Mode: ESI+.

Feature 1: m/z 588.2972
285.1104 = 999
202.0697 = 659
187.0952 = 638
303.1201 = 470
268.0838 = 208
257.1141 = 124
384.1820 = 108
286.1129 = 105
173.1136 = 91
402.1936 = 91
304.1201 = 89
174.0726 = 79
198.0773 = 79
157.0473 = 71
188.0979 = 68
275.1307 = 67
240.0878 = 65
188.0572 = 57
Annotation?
Ion formula probably C24H42N7O10+. A better scan would help confirm this. Observed at 1.9 min.
Peak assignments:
188.0572: C8H6N5O+
198.0773: C10H8N5+
268.0838: C13H10N5O2+
402.1936: C11H28N7O9+ (loss of C13H14O)

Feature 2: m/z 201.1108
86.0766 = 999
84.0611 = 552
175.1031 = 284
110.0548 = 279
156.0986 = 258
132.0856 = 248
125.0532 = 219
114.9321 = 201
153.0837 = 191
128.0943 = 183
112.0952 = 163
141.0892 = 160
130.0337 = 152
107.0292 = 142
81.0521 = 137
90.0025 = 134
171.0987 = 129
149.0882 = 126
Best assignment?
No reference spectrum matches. Formula: undetermined. Neutral losses: C2H4O2 to 141.0892. Observed at 1.4 min.

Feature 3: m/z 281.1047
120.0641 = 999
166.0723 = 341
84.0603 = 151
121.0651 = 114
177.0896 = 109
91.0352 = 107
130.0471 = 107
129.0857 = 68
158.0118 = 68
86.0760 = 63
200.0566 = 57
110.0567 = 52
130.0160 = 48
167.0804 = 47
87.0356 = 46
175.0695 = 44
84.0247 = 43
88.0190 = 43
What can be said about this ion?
Reads as magnesium adduct ion (MgC11H19N3O2S+). Observed at 2.0 min.

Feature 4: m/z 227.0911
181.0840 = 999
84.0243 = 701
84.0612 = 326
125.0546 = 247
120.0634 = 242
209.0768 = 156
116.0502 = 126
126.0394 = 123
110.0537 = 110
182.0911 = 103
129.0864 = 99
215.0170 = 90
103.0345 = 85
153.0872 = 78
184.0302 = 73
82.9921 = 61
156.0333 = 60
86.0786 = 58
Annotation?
Ion formula probably C11H15O5+. The call may need more than this one scan. Some main peaks are unassigned, so the spectrum may be mixed. Observed at 1.4 min.

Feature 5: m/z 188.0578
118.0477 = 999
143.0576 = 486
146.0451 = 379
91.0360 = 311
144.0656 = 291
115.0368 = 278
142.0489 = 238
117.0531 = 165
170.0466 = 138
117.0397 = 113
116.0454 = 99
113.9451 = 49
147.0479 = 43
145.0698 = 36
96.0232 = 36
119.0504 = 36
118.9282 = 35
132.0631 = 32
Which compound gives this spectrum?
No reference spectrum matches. Formula: undetermined. Neutral losses: H2O to 170.0466. Observed at 1.9 min.

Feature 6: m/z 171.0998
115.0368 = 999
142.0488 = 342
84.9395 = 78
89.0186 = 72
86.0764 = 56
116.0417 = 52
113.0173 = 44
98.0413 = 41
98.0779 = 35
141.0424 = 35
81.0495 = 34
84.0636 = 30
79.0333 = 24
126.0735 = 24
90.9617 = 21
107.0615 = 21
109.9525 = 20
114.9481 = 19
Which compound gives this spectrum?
Ion C7H16NaO3+, likely [M+Na]+ of C7H16O3; structure open. Observed at 2.0 min.
Ranked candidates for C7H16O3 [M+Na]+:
3-[(2-methylpropan-2-yl)oxy]propane-1,2-diol, CC(C)(C)OCC(O)CO 29%
2-[(2-methylpropan-2-yl)oxy]propane-1,3-diol, CC(C)(C)OC(CO)CO 6%
something else 65%
Peak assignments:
115.0368: C3H8NaO3+ (loss of C4H8)

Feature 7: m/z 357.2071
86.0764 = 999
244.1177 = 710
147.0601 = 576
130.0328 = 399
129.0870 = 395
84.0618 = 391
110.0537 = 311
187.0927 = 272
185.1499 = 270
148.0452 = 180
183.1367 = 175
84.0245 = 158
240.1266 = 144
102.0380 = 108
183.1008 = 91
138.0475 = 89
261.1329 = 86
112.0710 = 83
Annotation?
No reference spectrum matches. Formula: undetermined. Observed at 1.5 min.

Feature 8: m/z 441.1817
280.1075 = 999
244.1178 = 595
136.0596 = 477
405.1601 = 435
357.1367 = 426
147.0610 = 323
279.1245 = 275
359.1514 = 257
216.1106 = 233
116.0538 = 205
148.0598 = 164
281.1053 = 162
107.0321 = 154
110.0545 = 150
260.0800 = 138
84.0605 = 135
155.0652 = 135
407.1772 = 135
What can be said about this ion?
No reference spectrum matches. Formula: undetermined. Neutral losses: 2 H2O to 405.1601. Observed at 1.4 min.

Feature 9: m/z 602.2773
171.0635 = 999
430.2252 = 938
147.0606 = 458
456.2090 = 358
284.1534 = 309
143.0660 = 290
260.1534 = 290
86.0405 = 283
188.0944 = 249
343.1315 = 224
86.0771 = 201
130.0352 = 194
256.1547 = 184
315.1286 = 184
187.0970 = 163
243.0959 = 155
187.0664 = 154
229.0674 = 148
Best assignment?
Ion C24H40N7O11+, likely [M+H]+ of C24H39N7O11; structure open. A better scan would help confirm this. Observed at 1.5 min.
Peak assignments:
188.0944: C11H12N2O+•
260.1534: C15H20N2O2+•
284.1534: C17H20N2O2+•
430.2252: C13H32N7O9+ (loss of C11H8O2)
456.2090: C19H30N5O8+ (loss of C5H10N2O3)

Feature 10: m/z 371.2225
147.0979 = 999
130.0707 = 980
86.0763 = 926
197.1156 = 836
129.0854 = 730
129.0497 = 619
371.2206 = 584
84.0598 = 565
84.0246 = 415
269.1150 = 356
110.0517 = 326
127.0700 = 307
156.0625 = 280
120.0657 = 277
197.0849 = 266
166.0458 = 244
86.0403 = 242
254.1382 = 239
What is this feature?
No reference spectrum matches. Formula: undetermined. Fragments with one fitting formula: 120.0657 C4H10NO3+. Observed at 1.5 min.

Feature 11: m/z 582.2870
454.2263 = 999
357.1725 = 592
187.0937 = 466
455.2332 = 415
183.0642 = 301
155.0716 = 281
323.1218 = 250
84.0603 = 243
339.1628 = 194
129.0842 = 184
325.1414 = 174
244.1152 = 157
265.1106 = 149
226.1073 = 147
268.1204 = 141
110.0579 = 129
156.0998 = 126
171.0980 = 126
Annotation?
Ion formula probably C25H40N7O9+. A better scan would help confirm this. Observed at 1.5 min.
Ranked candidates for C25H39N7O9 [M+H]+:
CC(N)C(=O)NCC(=O)N1CCCC1C(=O)N1CC(O)CC1C(=O)NCC(=O)N1CCCC1C(=O)NC(C)C(=O)O (in silico) 10%
something else 90%
Peak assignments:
110.0579: C4H6N4+•
183.0642: C9H11O4+
265.1106: C17H15NO2+•
454.2263: C15H32N7O9+ (loss of C10H8)

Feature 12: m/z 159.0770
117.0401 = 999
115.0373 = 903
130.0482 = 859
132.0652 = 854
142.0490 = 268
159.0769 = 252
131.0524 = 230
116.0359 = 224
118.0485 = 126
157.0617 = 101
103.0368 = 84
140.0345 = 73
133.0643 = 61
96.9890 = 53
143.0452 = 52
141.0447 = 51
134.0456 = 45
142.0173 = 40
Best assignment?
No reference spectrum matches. Formula: undetermined. Neutral losses: HCN to 132.0652. Fragments with one fitting formula: 143.0452 C5H7N2O3+, 142.0490 C6H8NO3+, 132.0652 C5H10NO3+. Observed at 1.9 min.

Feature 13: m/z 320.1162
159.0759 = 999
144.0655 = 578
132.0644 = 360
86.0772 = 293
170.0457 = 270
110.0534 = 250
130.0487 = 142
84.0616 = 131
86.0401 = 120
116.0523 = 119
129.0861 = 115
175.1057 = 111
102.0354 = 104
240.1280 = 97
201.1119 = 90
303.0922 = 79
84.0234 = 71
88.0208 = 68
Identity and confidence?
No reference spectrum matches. Formula: undetermined. Fragments with one fitting formula: 144.0655 C6H10NO3+. Observed at 1.6 min.

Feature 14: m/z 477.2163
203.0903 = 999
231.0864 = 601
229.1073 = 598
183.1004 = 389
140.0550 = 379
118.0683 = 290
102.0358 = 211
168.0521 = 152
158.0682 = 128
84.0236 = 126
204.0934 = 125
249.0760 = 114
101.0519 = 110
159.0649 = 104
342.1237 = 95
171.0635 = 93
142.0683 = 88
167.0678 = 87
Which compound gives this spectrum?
Ion formula probably C19H33N4O10+. A better scan would help confirm this. Observed at 1.4 min.
Peak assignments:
140.0550: C3H10NO5+
159.0649: C7H11O4+
168.0521: C7H8N2O3+•
183.1004: C8H13N3O2+•

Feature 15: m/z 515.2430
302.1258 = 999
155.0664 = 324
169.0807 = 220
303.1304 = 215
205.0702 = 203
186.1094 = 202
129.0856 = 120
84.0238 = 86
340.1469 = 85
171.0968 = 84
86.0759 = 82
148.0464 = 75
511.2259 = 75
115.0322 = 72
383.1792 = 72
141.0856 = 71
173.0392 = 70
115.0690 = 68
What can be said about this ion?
Ion formula probably C21H35N6O9+. A better scan would help confirm this. Observed at 1.7 min.
Peak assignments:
155.0664: C3H11N2O5+
205.0702: C8H13O6+
302.1258: C16H18N2O4+•
340.1469: C10H22N5O8+ (loss of C11H13NO)

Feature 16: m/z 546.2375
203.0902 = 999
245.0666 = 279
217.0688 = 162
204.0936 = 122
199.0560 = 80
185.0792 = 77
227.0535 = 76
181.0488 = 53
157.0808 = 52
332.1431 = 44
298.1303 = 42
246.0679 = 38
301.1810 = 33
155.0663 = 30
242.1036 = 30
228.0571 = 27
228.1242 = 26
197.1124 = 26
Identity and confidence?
Ion formula probably C22H36N5O11+. A better scan would help confirm this. Observed at 1.8 min.
Peak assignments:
181.0488: C9H9O4+
199.0560: C4H11N2O7+
217.0688: C7H11N3O5+•
298.1303: C15H16N5O2+

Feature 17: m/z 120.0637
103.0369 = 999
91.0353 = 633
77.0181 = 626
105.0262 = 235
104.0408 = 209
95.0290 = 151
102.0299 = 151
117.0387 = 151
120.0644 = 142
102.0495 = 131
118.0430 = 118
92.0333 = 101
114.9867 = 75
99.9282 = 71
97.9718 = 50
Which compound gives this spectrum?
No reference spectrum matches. Formula: undetermined. Neutral losses: NH3 to 103.0369, C2H4 to 92.0333. Observed at 1.8 min.

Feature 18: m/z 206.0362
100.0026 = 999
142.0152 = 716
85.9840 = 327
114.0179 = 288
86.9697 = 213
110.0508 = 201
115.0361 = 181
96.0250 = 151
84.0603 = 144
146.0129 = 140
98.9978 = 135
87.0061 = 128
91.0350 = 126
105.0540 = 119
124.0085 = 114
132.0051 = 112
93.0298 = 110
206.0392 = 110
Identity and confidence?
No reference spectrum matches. Formula: undetermined. Observed at 1.7 min.

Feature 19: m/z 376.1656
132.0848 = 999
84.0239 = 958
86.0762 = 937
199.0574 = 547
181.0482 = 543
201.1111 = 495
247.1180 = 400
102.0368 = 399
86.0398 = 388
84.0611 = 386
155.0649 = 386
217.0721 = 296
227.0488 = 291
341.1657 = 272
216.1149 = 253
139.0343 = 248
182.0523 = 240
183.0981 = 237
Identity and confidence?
Ion formula probably C19H23FN3O4+. A better scan would help confirm this. Observed at 1.8 min.

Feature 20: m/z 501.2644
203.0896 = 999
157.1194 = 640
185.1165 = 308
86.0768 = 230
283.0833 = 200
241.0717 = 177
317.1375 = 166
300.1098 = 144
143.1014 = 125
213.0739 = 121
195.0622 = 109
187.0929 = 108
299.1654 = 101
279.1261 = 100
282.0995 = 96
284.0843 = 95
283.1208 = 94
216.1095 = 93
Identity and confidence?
Ion C21H37N6O8+, likely [M+H]+ of C21H36N6O8; structure open. A better scan would help confirm this. Observed at 1.4 min.
Peak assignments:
185.1165: C10H17O3+
213.0739: C6H9N6O3+
216.1095: C7H14N5O3+
279.1261: C18H17NO2+•

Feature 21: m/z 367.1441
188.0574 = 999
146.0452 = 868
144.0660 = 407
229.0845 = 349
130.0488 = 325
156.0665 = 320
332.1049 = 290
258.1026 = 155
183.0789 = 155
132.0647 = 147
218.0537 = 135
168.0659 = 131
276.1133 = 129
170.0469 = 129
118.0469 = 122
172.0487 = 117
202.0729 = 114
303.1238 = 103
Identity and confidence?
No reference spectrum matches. Ranked ion formulas (unconfirmed): C16H23N4O4S+ (89% of fragment height). Fragments with one fitting formula: 168.0659 C8H10NO3+, 156.0665 C7H10NO3+, 144.0660 C6H10NO3+, 132.0647 C5H10NO3+. Observed at 1.8 min.

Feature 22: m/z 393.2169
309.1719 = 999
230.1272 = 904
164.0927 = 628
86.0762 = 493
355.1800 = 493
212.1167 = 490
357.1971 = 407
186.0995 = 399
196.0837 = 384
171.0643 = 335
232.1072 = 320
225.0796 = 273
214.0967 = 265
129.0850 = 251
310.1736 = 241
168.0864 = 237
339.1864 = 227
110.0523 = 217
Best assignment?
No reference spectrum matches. Formula: undetermined. Neutral losses: 2 H2O to 357.1971, 3 H2O to 339.1864. Observed at 1.7 min.

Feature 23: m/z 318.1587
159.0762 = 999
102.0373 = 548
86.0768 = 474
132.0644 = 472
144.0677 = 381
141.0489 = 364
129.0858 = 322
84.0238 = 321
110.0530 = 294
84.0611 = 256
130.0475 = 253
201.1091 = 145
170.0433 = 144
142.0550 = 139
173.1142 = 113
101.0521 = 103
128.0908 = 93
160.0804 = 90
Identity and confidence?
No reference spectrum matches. Formula: undetermined. Fragments with one fitting formula: 159.0762 C6H11N2O3+. Observed at 1.7 min.

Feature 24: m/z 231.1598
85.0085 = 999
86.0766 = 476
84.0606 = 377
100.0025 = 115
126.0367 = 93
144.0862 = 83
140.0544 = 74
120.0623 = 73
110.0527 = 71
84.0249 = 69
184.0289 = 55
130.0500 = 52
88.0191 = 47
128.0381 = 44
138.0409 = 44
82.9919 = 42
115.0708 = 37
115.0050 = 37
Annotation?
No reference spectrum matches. Formula: undetermined. Observed at 1.5 min.

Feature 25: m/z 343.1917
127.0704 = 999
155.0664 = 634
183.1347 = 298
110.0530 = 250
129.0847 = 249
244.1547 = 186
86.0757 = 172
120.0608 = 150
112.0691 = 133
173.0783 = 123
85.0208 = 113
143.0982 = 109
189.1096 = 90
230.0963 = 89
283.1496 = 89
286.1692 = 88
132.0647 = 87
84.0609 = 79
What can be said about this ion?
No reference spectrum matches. Formula: undetermined. Fragments with one fitting formula: 132.0647 C5H10NO3+. Observed at 1.9 min.

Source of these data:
MS platform: maXis
Strain: Propionibacterium acnes HL002PA1
Time: 72 h anaerobic incubation
Run type: medium control
Method: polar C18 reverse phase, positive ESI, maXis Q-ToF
Extract: methanol
Medium: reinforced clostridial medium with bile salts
Dataset: Human-associated bacteria cultured with bile acids
Repository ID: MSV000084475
